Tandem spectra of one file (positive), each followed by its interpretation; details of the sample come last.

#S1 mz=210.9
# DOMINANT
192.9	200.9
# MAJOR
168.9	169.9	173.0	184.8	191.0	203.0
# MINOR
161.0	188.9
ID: Likely inorganic or metal-containing ion. Observed at 89 s.

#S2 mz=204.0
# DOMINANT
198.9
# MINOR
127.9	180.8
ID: Likely inorganic or metal-containing ion. Observed at 93 s.

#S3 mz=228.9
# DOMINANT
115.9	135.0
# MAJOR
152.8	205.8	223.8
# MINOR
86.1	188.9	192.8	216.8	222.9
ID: Likely inorganic or metal-containing ion. Observed at 95 s.

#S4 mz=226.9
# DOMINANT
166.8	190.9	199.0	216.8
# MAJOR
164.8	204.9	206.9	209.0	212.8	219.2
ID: Likely inorganic or metal-containing ion. Observed at 95 s.

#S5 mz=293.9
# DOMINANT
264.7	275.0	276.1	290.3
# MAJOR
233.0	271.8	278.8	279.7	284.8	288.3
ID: Likely inorganic or metal-containing ion. Observed at 98 s.

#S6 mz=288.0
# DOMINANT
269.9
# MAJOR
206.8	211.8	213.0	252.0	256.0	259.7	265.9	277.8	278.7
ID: Likely inorganic or metal-containing ion. Observed at 108 s.

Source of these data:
Instrument: LTQ Advantage Max spectrometer
Study design: Purified secondary metabolites from marine cyanobacteria were analysed by mass spectrometry, apparently as reference spectra for a molecular networking library. The runs are individual compounds, not a comparative experiment.
Run type: standard
Method: LTQ Advantage Max
Title: Cyanobacteria, secondary metabolites
Repository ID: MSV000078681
